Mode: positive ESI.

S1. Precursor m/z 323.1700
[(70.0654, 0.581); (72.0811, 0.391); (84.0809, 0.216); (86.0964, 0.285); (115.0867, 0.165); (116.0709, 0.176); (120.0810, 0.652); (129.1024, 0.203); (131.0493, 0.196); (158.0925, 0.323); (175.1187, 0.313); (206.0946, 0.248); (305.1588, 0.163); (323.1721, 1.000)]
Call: Ion formula probably C15H23N4O4+. Observed at 0.9 min.
Peak formulas, by exact mass: m/z 323.1721 C15H23N4O4+ (precursor) | m/z 206.0946 C12H14O3+• | m/z 175.1187 C6H15N4O2+ | m/z 158.0925 C6H12N3O2+ | m/z 131.0493 C9H7O+ | m/z 129.1024 C6H13N2O+ | m/z 120.0810 C8H10N+ | m/z 116.0709 C5H10NO2+ | m/z 115.0867 C5H11N2O+ | m/z 86.0964 C5H12N+ | m/z 84.0809 C5H10N+ | m/z 72.0811 C4H10N+ | m/z 70.0654 C4H8N+

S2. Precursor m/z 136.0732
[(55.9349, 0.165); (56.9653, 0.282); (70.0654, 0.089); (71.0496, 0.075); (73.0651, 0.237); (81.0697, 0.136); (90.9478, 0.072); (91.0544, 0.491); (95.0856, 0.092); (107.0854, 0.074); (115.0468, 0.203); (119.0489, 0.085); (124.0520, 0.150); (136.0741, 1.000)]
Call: The ion is C6H11NNaO+. This ion alone may not settle the call. Observed at 0.9 min.

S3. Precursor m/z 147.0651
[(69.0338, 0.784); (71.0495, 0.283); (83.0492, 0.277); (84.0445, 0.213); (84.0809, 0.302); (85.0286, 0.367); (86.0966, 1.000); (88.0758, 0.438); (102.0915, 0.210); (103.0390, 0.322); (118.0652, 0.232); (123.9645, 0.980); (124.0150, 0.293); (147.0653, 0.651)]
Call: Neutral losses: CH2O2 + H2O to 83.0492. By mass alone: 103.0390 C4H7O3+, 85.0286 C4H5O2+, 84.0809 C5H10N+, 84.0445 C4H6NO+, 83.0492 C5H7O+, 71.0495 C4H7O+, 69.0338 C4H5O+. Possible markers: 84.0809 (lysine or pipecolate immonium), 84.0445 (glutamate or glutamine fragment). Formula: undetermined. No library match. Observed at 0.9 min.

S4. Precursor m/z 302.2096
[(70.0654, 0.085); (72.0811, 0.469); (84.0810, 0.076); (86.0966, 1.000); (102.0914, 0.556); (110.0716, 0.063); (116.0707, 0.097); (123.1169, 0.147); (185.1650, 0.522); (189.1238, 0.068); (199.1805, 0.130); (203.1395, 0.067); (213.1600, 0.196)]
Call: Ion formula probably C14H28N3O4+. Observed at 0.9 min.
Structure candidates for C14H27N3O4 [M+H]+, most likely first: Leu-Val-Ala, CC(C)CC(N)C(=O)NC(C(=O)NC(C)C(=O)O)C(C)C, p=9% | Leu-Ala-Val, CC(C)CC(N)C(=O)NC(C)C(=O)NC(C(=O)O)C(C)C, p=8% | Ile-Val-Ala, CCC(C)C(N)C(=O)NC(C(=O)NC(C)C(=O)O)C(C)C, p=6% | Val-Leu-Ala, CC(C)CC(NC(=O)C(N)C(C)C)C(=O)NC(C)C(=O)O, p=6% | Val-Ile-Ala, CCC(C)C(NC(=O)C(N)C(C)C)C(=O)NC(C)C(=O)O, p=6% | something else, p=65%
Peak formulas, by exact mass: m/z 213.1600 C11H21N2O2+ loss of C3H7NO2 | m/z 203.1395 C9H19N2O3+ loss of C5H9NO | m/z 199.1805 C11H23N2O+ | m/z 189.1238 C8H17N2O3+ | m/z 185.1650 C10H21N2O+ | m/z 123.1169 C9H15+ | m/z 116.0707 C5H10NO2+ | m/z 110.0716 C5H8N3+ | m/z 102.0914 C5H12NO+ | m/z 86.0966 C5H12N+ | m/z 84.0810 C5H10N+ | m/z 72.0811 C4H10N+ | m/z 70.0654 C4H8N+

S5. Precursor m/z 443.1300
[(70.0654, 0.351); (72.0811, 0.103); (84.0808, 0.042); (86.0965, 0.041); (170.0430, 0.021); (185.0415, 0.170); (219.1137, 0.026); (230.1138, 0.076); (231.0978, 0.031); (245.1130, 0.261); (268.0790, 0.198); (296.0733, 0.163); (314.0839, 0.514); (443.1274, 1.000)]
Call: Candidate ion formulas, none certain: C18H23N2O11+ (score 0.67, explains 90%). If right, neutral C18H22N2O11, [M+H]+. Under C18H23N2O11+: fragment formulas: 245.1130 C10H17N2O5+, 231.0978 C9H15N2O5+, 219.1137 C12H15N2O2+, 185.0415 C3H9N2O7+, 86.0965 C5H12N+, 84.0808 C5H10N+, 72.0811 C4H10N+, 70.0654 C4H8N+. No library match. Observed at 0.9 min.

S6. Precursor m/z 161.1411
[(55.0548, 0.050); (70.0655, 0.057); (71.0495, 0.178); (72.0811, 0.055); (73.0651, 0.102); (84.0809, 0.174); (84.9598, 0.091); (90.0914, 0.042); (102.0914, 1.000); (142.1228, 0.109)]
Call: By mass alone: 102.0914 C5H12NO+, 84.0809 C5H10N+, 72.0811 C4H10N+, 70.0655 C4H8N+. Possible markers: 84.0809 (lysine or pipecolate immonium). Formula: undetermined. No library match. Observed at 0.9 min.

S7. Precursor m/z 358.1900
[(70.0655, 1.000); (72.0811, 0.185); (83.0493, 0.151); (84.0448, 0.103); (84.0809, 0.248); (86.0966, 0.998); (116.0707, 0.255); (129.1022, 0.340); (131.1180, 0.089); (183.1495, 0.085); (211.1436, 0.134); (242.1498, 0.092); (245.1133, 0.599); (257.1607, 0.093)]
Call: By mass alone: 131.1180 C6H15N2O+, 116.0707 C5H10NO2+, 86.0966 C5H12N+, 84.0809 C5H10N+, 84.0448 C4H6NO+, 83.0493 C5H7O+, 72.0811 C4H10N+, 70.0655 C4H8N+. Possible markers: 86.0966 (leucine or isoleucine immonium), 84.0809 (lysine or pipecolate immonium), 70.0655 (proline immonium). Formula: undetermined. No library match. Observed at 1.0 min.

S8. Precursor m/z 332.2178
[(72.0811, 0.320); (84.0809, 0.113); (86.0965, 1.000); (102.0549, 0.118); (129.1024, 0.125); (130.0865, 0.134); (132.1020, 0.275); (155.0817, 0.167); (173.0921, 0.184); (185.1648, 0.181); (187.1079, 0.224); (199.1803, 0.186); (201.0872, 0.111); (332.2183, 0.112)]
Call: C15H30N3O5+; most likely C15H29N3O5 as [M+H]+. No structure assigned. This scan alone may not settle the call. Observed at 1.0 min.
Structure candidates for C15H29N3O5 [M+H]+, most likely first: Ile-Ile-Ser, CCC(C)C(N)C(=O)NC(C(=O)NC(CO)C(=O)O)C(C)CC, p=8% | Ile-Leu-Ser, CCC(C)C(N)C(=O)NC(CC(C)C)C(=O)NC(CO)C(=O)O, p=6% | Leu-Ile-Ser, CCC(C)C(NC(=O)C(N)CC(C)C)C(=O)NC(CO)C(=O)O, p=5% | Leu-Leu-Ser, CC(C)CC(N)C(=O)NC(CC(C)C)C(=O)NC(CO)C(=O)O, p=4% | something else, p=77%
Peak formulas, by exact mass: m/z 332.2183 C15H30N3O5+ (precursor) | m/z 201.0872 C8H13N2O4+ | m/z 199.1803 C11H23N2O+ | m/z 187.1079 C8H15N2O3+ | m/z 185.1648 C10H21N2O+ | m/z 173.0921 C7H13N2O3+ | m/z 155.0817 C7H11N2O2+ | m/z 132.1020 C6H14NO2+ | m/z 130.0865 C6H12NO2+ | m/z 129.1024 C6H13N2O+ | m/z 102.0549 C4H8NO2+ | m/z 86.0965 C5H12N+ | m/z 84.0809 C5H10N+ | m/z 72.0811 C4H10N+

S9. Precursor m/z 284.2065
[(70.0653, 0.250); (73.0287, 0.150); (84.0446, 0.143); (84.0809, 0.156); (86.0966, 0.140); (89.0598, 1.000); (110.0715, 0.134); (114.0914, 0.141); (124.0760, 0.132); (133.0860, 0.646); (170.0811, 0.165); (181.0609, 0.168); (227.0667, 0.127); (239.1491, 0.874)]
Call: The ion is C12H30NO6+. Class: Organooxygen compounds. This scan alone may not settle the call. Observed at 1.0 min.
Peak formulas, by exact mass: m/z 239.1491 C10H23O6+ loss of C2H7N | m/z 133.0860 C6H13O3+ | m/z 89.0598 C4H9O2+ | m/z 73.0287 C3H5O2+

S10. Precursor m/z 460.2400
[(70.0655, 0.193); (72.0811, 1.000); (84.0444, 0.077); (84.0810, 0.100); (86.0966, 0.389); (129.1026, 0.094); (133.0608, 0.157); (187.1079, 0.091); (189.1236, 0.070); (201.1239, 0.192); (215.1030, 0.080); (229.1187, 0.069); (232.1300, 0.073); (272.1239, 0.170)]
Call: C19H34N5O8+; most likely C19H33N5O8 as [M+H]+. No structure assigned. Observed at 1.0 min.
Peak formulas, by exact mass: m/z 272.1239 C11H18N3O5+ | m/z 232.1300 C9H18N3O4+ | m/z 229.1187 C10H17N2O4+ | m/z 215.1030 C9H15N2O4+ | m/z 201.1239 C9H17N2O3+ | m/z 189.1236 C8H17N2O3+ | m/z 187.1079 C8H15N2O3+ | m/z 133.0608 C4H9N2O3+ | m/z 129.1026 C6H13N2O+ | m/z 86.0966 C5H12N+ | m/z 84.0810 C5H10N+ | m/z 84.0444 C4H6NO+ | m/z 72.0811 C4H10N+ | m/z 70.0655 C4H8N+

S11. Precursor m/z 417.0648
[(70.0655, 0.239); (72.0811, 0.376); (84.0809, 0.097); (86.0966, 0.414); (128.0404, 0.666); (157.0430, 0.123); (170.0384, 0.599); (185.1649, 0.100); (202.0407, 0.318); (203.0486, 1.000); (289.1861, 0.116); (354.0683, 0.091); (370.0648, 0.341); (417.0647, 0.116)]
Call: By mass alone: 86.0966 C5H12N+, 84.0809 C5H10N+, 72.0811 C4H10N+, 70.0655 C4H8N+. Possible markers: 86.0966 (leucine or isoleucine immonium), 70.0655 (proline immonium). Candidate ion formulas, none certain: C21H13N4O4S+ (score 0.11, explains 87%). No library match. Observed at 1.0 min.

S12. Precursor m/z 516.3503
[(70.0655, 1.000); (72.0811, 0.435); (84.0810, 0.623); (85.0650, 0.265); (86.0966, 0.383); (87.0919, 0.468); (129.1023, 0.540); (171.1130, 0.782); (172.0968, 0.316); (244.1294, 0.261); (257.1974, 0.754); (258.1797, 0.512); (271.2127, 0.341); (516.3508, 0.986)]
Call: By mass alone: 129.1023 C6H13N2O+, 87.0919 C4H11N2+, 86.0966 C5H12N+, 85.0650 C5H9O+, 84.0810 C5H10N+, 72.0811 C4H10N+, 70.0655 C4H8N+. Possible markers: 86.0966 (leucine or isoleucine immonium), 84.0810 (lysine or pipecolate immonium), 70.0655 (proline immonium). Formula: undetermined. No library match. Observed at 1.0 min.

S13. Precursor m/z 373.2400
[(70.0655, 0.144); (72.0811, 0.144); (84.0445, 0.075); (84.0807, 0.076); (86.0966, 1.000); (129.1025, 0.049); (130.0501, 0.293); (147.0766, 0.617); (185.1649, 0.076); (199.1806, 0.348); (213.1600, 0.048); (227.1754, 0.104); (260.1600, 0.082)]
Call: By mass alone: 147.0766 C5H11N2O3+, 130.0501 C5H8NO3+, 86.0966 C5H12N+, 84.0807 C5H10N+, 84.0445 C4H6NO+, 72.0811 C4H10N+, 70.0655 C4H8N+. Possible markers: 86.0966 (leucine or isoleucine immonium). Formula: undetermined. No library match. Observed at 1.0 min.

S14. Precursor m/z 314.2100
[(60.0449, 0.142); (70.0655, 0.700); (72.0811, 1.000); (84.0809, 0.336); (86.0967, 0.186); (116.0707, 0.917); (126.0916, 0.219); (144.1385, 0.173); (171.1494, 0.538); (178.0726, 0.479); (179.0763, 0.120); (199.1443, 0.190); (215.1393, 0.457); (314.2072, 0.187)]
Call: C15H28N3O4+; most likely C15H27N3O4 as [M+H]+. No structure assigned. Observed at 1.0 min.
Peak formulas, by exact mass: m/z 314.2072 C15H28N3O4+ (precursor) | m/z 215.1393 C10H19N2O3+ loss of C5H9NO | m/z 199.1443 C10H19N2O2+ | m/z 171.1494 C9H19N2O+ | m/z 144.1385 C8H18NO+ | m/z 126.0916 C7H12NO+ | m/z 116.0707 C5H10NO2+ | m/z 86.0967 C5H12N+ | m/z 84.0809 C5H10N+ | m/z 72.0811 C4H10N+ | m/z 70.0655 C4H8N+ | m/z 60.0449 C2H6NO+

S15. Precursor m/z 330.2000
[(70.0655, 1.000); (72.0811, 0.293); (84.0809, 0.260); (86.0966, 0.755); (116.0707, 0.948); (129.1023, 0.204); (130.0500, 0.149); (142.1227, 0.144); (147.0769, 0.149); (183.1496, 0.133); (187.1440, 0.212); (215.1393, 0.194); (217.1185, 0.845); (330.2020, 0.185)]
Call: Tentatively Ile-Thr-Pro, CCC(C)C(N)C(=O)NC(C(=O)N1CCCC1C(=O)O)C(C)O or a related isomer (C15H27N3O5, [M+H]+). Observed at 1.0 min.
Structure candidates for C15H27N3O5 [M+H]+, most likely first: Ile-Thr-Pro, CCC(C)C(N)C(=O)NC(C(=O)N1CCCC1C(=O)O)C(C)O, p=9% | Leu-Thr-Pro, CC(C)CC(N)C(=O)NC(C(=O)N1CCCC1C(=O)O)C(C)O, p=7% | something else, p=84%
Peak formulas, by exact mass: m/z 330.2020 C15H28N3O5+ (precursor) | m/z 217.1185 C9H17N2O4+ | m/z 215.1393 C10H19N2O3+ | m/z 187.1440 C9H19N2O2+ | m/z 183.1496 C10H19N2O+ | m/z 147.0769 C5H11N2O3+ | m/z 142.1227 C8H16NO+ | m/z 130.0500 C5H8NO3+ | m/z 129.1023 C6H13N2O+ | m/z 116.0707 C5H10NO2+ | m/z 86.0966 C5H12N+ | m/z 84.0809 C5H10N+ | m/z 72.0811 C4H10N+ | m/z 70.0655 C4H8N+

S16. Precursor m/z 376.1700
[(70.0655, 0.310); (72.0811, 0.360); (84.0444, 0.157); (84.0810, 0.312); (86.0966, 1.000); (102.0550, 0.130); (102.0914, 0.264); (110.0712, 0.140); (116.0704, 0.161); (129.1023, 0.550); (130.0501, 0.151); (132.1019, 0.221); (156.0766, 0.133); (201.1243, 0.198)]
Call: C15H26N3O8+; most likely C15H25N3O8 as [M+H]+. No structure assigned. This scan alone may not settle the call. Observed at 1.0 min.
Structure candidates for C15H25N3O8 [M+H]+, most likely first: Asp-Glu-Ile, CCC(C)C(NC(=O)C(CCC(=O)O)NC(=O)C(N)CC(=O)O)C(=O)O, p=10% | Asp-Glu-Leu, CC(C)CC(NC(=O)C(CCC(=O)O)NC(=O)C(N)CC(=O)O)C(=O)O, p=8% | Glu-Asp-Leu, CC(C)CC(NC(=O)C(CC(=O)O)NC(=O)C(N)CCC(=O)O)C(=O)O, p=3% | something else, p=79%
Peak formulas, by exact mass: m/z 201.1243 C9H17N2O3+ | m/z 156.0766 C6H10N3O2+ | m/z 132.1019 C6H14NO2+ | m/z 130.0501 C5H8NO3+ | m/z 129.1023 C6H13N2O+ | m/z 116.0704 C5H10NO2+ | m/z 110.0712 C5H8N3+ | m/z 102.0914 C5H12NO+ | m/z 102.0550 C4H8NO2+ | m/z 86.0966 C5H12N+ | m/z 84.0810 C5H10N+ | m/z 84.0444 C4H6NO+ | m/z 72.0811 C4H10N+ | m/z 70.0655 C4H8N+

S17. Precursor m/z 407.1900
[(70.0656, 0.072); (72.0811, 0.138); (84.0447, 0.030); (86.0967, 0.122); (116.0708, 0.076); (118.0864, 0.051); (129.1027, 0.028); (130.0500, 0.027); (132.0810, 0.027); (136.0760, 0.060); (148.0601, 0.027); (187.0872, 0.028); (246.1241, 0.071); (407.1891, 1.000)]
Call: By mass alone: 136.0760 C8H10NO+, 132.0810 C9H10N+, 130.0500 C5H8NO3+, 129.1027 C6H13N2O+, 118.0864 C5H12NO2+, 116.0708 C5H10NO2+, 86.0967 C5H12N+, 84.0447 C4H6NO+, 72.0811 C4H10N+, 70.0656 C4H8N+. Possible markers: 136.0760 (tyrosine immonium), 86.0967 (leucine or isoleucine immonium), 84.0447 (glutamate or glutamine fragment). Formula: undetermined. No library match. Observed at 1.1 min.

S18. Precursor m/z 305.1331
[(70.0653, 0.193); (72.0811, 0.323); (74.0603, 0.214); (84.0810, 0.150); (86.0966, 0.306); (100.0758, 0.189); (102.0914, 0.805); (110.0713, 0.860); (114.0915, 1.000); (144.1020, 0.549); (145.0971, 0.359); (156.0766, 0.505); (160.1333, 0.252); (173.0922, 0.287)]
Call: Neutral losses: C5H8O4 to 173.0922. By mass alone: 173.0922 C7H13N2O3+, 156.0766 C6H10N3O2+, 145.0971 C6H13N2O2+, 144.1020 C7H14NO2+, 114.0915 C6H12NO+, 110.0713 C5H8N3+, 102.0914 C5H12NO+, 100.0758 C5H10NO+, 86.0966 C5H12N+, 84.0810 C5H10N+, 74.0603 C3H8NO+, 72.0811 C4H10N+, 70.0653 C4H8N+. Possible markers: 110.0713 (histidine immonium), 86.0966 (leucine or isoleucine immonium), 84.0810 (lysine or pipecolate immonium). Formula: undetermined. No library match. Observed at 1.1 min.

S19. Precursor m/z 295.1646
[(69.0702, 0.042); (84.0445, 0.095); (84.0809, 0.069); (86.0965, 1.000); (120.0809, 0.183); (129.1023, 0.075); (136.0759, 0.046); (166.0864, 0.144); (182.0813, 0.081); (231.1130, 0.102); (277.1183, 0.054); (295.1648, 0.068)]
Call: Tentatively H-Leu-Tyr-OH, CC(C)CC(N)C(=O)NC(Cc1ccc(O)cc1)C(=O)O or a related isomer (C15H22N2O4, [M+H]+). Class: Carboxylic acids and derivatives. Observed at 1.1 min.
Structure candidates for C15H22N2O4 [M+H]+, most likely first: H-Leu-Tyr-OH, CC(C)CC(N)C(=O)NC(Cc1ccc(O)cc1)C(=O)O, p=56% | Ile-Tyr, CCC(C)C(N)C(=O)NC(Cc1ccc(O)cc1)C(=O)O, p=11% | something else, p=33%
Peak formulas, by exact mass: m/z 295.1648 C15H23N2O4+ (precursor) | m/z 231.1130 C13H15N2O2+ loss of C2H8O2 | m/z 182.0813 C9H12NO3+ | m/z 166.0864 C9H12NO2+ | m/z 136.0759 C8H10NO+ | m/z 129.1023 C6H13N2O+ | m/z 120.0809 C8H10N+ | m/z 86.0965 C5H12N+ | m/z 84.0809 C5H10N+ | m/z 84.0445 C4H6NO+ | m/z 69.0702 C5H9+

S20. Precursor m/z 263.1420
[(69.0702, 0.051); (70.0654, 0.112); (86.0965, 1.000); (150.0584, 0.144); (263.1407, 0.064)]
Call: C11H23N2O3S+; most likely C11H22N2O3S as [M+H]+. No structure assigned. Class: Carboxylic acids and derivatives. Observed at 1.1 min.
Structure candidates for C11H22N2O3S [M+H]+, most likely first: Leu-met, CSCCC(NC(=O)C(N)CC(C)C)C(=O)O, p=17% | H-Ile-Met-OH, CCC(C)C(N)C(=O)NC(CCSC)C(=O)O, p=7% | something else, p=76%
Peak formulas, by exact mass: m/z 263.1407 C11H23N2O3S+ (precursor) | m/z 150.0584 C5H12NO2S+ | m/z 86.0965 C5H12N+ | m/z 70.0654 C4H8N+ | m/z 69.0702 C5H9+

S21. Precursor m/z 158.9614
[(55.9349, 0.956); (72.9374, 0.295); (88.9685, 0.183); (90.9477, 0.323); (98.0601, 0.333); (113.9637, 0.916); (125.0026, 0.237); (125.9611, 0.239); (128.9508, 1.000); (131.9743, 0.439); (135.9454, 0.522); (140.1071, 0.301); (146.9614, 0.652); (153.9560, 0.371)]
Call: Likely inorganic or metal-containing ion. Observed at 1.1 min.

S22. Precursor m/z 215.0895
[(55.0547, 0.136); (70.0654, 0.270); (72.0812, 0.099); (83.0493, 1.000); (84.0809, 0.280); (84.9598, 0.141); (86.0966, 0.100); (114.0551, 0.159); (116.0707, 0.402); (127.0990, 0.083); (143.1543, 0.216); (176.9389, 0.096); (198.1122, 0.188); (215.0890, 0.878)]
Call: By mass alone: 84.0809 C5H10N+, 72.0812 C4H10N+, 70.0654 C4H8N+, 55.0547 C4H7+. Possible markers: 84.0809 (lysine or pipecolate immonium), 70.0654 (proline immonium). Formula: undetermined. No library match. Observed at 1.1 min.

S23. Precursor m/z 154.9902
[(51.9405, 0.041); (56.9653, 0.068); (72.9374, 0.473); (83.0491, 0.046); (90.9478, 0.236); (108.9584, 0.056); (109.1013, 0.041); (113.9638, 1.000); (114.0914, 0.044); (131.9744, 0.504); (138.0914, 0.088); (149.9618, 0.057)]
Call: Likely inorganic or metal-containing ion. Observed at 1.1 min.

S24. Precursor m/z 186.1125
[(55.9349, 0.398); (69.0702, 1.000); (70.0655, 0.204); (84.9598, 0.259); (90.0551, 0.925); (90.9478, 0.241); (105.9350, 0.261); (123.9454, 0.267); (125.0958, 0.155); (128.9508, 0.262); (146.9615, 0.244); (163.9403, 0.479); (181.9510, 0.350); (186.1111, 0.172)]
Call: Ion formula probably C9H16NO3+. This scan alone may not settle the call. Observed at 1.1 min.

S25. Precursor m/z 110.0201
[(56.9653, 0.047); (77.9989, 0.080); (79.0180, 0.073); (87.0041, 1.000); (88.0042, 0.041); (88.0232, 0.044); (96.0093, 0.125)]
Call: Probably not a sample metabolite as such: magnesium adduct ion, MgC2H4N3O+. This scan alone may not settle the call. Observed at 1.2 min.

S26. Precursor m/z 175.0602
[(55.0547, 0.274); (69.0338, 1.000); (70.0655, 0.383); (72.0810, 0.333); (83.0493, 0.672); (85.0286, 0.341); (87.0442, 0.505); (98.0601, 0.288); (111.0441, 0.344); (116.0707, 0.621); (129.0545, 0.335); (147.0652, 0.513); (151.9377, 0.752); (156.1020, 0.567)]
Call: Neutral losses: CO to 147.0652, CH2O2 to 129.0545, CH2O2 + H2O to 111.0441. By mass alone: 111.0441 C6H7O2+, 98.0601 C5H8NO+, 87.0442 C4H7O2+, 85.0286 C4H5O2+, 83.0493 C5H7O+, 70.0655 C4H8N+, 69.0338 C4H5O+, 55.0547 C4H7+. Possible markers: 70.0655 (proline immonium). Formula: undetermined. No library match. Observed at 1.2 min.

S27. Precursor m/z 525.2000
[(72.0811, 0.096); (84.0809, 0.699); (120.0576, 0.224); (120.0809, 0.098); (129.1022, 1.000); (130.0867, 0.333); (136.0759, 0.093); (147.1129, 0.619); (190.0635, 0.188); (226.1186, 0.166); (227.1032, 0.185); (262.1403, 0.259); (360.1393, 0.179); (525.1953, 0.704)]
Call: By mass alone: 147.1129 C6H15N2O2+, 136.0759 C8H10NO+, 130.0867 C6H12NO2+, 120.0809 C8H10N+, 84.0809 C5H10N+, 72.0811 C4H10N+. Possible markers: 84.0809 (lysine or pipecolate immonium). Formula: undetermined. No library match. Observed at 1.2 min.

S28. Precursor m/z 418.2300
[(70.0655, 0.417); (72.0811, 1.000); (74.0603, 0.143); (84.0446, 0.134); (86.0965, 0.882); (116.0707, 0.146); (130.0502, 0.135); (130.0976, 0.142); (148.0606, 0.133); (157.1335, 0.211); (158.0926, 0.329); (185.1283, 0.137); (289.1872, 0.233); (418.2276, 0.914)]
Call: Neutral losses: C5H7NO3 to 289.1872. By mass alone: 158.0926 C6H12N3O2+, 130.0976 C5H12N3O+, 130.0502 C5H8NO3+, 116.0707 C5H10NO2+, 86.0965 C5H12N+, 84.0446 C4H6NO+, 74.0603 C3H8NO+, 72.0811 C4H10N+, 70.0655 C4H8N+. Possible markers: 86.0965 (leucine or isoleucine immonium), 70.0655 (proline immonium). Candidate ion formulas, none certain: C17H32N5O7+ (score 0.12, explains 100%). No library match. Observed at 1.2 min.

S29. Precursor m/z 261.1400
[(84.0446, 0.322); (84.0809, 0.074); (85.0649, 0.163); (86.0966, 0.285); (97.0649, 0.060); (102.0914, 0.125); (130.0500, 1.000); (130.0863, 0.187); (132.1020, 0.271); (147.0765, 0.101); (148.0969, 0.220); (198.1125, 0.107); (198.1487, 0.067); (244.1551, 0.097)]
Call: By mass alone: 132.1020 C6H14NO2+, 130.0863 C6H12NO2+, 86.0966 C5H12N+, 84.0809 C5H10N+, 84.0446 C4H6NO+. Possible markers: 86.0966 (leucine or isoleucine immonium), 84.0446 (glutamate or glutamine fragment). Formula: undetermined. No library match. Observed at 1.2 min.

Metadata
Source given for the study: environmental samples
Acquired on: Q Exactive
Preparation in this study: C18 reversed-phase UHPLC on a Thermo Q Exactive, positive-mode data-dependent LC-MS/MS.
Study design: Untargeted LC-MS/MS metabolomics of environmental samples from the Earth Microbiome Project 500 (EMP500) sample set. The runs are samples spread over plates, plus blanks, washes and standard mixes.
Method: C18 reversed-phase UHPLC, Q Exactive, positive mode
Title: EMP 500 Metabolomics
MassIVE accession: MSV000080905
